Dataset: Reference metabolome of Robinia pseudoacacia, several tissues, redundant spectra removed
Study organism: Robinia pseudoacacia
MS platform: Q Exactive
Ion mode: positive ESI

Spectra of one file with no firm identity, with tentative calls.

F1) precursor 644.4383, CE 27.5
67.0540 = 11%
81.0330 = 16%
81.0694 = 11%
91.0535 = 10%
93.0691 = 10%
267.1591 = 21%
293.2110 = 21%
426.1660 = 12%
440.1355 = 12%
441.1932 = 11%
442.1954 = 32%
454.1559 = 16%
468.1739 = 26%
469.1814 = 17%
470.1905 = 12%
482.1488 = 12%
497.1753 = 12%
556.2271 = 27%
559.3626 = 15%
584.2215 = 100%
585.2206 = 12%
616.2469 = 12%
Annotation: Small ions: 67.0540 C5H7+. No confident formula. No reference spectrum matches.

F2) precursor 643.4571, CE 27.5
55.0551 = 19% <C4H7+>
57.0344 = 24% <C3H5O+>
67.0551 = 82% <C5H7+>
79.0549 = 51% <C6H7+>
81.0706 = 56% <C6H9+>
91.0549 = 40% <C7H7+>
93.0705 = 50% <C7H9+>
95.0497 = 49% <C6H7O+>
95.0861 = 37% <C7H11+>
105.0704 = 33% <C8H9+>
107.0860 = 30% <C8H11+>
109.0652 = 65% <C7H9O+>
113.0601 = 30% <C6H9O2+>
117.0703 = 18% <C9H9+>
119.0858 = 17% <C9H11+>
121.1014 = 15% <C9H13+>
131.0856 = 22% <C10H11+>
135.0805 = 46% <C9H11O+>
273.1851 = 35% <C18H25O2+>
291.1955 = 100% <C18H27O3+>
335.2584 = 58% <C21H35O3+>
625.4464 = 44% <C39H61O6+>
Annotation: Tentative composition C39H63O7+. Confidence 0.89.

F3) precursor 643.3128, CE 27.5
67.0551 = 5% <C5H7+>
79.0550 = 3%
81.0706 = 5% <C6H9+>
91.0548 = 3%
93.0704 = 3%
377.1758 = 5%
391.1930 = 5% <C26H23N4+>
407.2260 = 6%
409.2021 = 8%
421.2407 = 5%
423.2179 = 5%
465.2289 = 9%
479.2461 = 4% <C30H31N4O2+>
495.2798 = 4%
511.2716 = 13% <C31H35N4O3+>
567.2971 = 19% <C34H39N4O4+>
569.2731 = 4%
583.2928 = 7% <C34H39N4O5+>
584.2996 = 3%
599.3229 = 100% <C35H43N4O5+>
625.4440 = 4%
643.3121 = 14% <precursor>
Annotation: Tentative composition C36H43N4O7+. Confidence 0.54.

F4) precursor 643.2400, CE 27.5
411.1452 = 5%
412.1547 = 3%
425.1630 = 11%
426.1701 = 8% <C27H24NO4+>
439.1356 = 12%
440.1912 = 5%
441.1932 = 35%
452.1418 = 3%
453.1537 = 17%
454.1610 = 5% <C23H24N3O7+>
467.1712 = 26%
468.1789 = 16%
469.1892 = 12%
481.1472 = 14% <C24H23N3O8+•>
482.1579 = 4%
496.1743 = 10%
527.2329 = 4%
555.2245 = 32% <C31H31N4O6+>
583.2193 = 100% <C32H31N4O7+>
584.2200 = 6%
615.2458 = 14% <C33H35N4O8+>
643.2402 = 77% <precursor>
Annotation: C34H35N4O9+; most likely C34H34N4O9 as [M+H]+. No structure assigned. Confidence 0.80.

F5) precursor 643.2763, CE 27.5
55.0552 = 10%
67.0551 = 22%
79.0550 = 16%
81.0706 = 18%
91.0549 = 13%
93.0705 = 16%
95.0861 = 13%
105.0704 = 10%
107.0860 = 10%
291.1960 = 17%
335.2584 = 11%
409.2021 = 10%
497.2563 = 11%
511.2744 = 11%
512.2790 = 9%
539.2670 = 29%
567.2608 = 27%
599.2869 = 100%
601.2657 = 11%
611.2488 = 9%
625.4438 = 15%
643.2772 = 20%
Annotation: Neutral losses: C2H2O to 601.2657, CO2 to 599.2869. Small ions: 107.0860 C8H11+, 105.0704 C8H9+, 95.0861 C7H11+, 93.0705 C7H9+, 91.0549 C7H7+. Tentative formulas, best first: C35H39N4O8+ 0.13. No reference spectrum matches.

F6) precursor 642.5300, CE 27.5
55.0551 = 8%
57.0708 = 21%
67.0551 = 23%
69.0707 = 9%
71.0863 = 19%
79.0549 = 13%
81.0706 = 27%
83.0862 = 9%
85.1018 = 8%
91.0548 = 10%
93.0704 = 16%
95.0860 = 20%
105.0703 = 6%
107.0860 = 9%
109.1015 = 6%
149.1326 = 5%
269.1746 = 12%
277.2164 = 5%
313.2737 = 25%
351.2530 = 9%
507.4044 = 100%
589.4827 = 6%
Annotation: Tentative formulas, best first: C37H72NO7+ 0.62. If C37H72NO7+: assigned ions: 589.4827 C37H65O5+, 351.2530 C21H35O4+, 313.2737 C19H37O3+, 277.2164 C18H29O2+, 269.1746 C15H25O4+, 149.1326 C11H17+, 109.1015 C8H13+, 107.0860 C8H11+, 105.0703 C8H9+, 95.0860 C7H11+, 93.0704 C7H9+, 91.0548 C7H7+, 85.1018 C6H13+, 83.0862 C6H11+, 81.0706 C6H9+, 79.0549 C6H7+, 71.0863 C5H11+, 69.0707 C5H9+, 67.0551 C5H7+, 57.0708 C4H9+, 55.0551 C4H7+. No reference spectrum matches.

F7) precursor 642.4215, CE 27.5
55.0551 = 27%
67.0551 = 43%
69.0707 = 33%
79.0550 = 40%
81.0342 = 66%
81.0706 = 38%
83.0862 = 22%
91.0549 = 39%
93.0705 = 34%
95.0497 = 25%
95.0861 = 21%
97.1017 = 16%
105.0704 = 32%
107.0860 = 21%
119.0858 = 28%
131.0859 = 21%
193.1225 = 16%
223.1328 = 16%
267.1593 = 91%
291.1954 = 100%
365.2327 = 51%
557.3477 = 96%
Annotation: Tentative formulas, best first: C34H60NO10+ 0.69. If C34H60NO10+: fragments: 557.3477 C33H49O7+, 365.2327 C21H33O5+, 291.1954 C18H27O3+, 267.1593 C15H23O4+, 223.1328 C13H19O3+, 193.1225 C12H17O2+, 131.0859 C10H11+, 119.0858 C9H11+, 107.0860 C8H11+, 105.0704 C8H9+, 97.1017 C7H13+, 95.0861 C7H11+, 95.0497 C6H7O+, 93.0705 C7H9+, 91.0549 C7H7+, 83.0862 C6H11+, 81.0706 C6H9+, 81.0342 C5H5O+, 79.0550 C6H7+, 69.0707 C5H9+, 67.0551 C5H7+, 55.0551 C4H7+. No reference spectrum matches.

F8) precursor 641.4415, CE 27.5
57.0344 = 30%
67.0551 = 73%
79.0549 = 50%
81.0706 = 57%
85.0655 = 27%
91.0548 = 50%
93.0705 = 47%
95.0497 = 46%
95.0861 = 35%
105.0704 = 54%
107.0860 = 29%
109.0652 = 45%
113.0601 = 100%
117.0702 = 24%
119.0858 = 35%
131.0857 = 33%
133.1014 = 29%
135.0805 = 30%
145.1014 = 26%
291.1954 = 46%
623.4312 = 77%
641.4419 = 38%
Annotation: Neutral losses: H2O to 623.4312. Small ions: 145.1014 C11H13+, 135.0805 C9H11O+, 133.1014 C10H13+, 131.0857 C10H11+, 119.0858 C9H11+, 117.0702 C9H9+, 113.0601 C6H9O2+, 109.0652 C7H9O+, 107.0860 C8H11+, 105.0704 C8H9+, 95.0861 C7H11+, 95.0497 C6H7O+, 93.0705 C7H9+, 91.0548 C7H7+, 85.0655 C5H9O+, 79.0549 C6H7+. Commonly read as 91.0548 (benzyl or tropylium), though other structures fit. No confident formula. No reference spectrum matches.
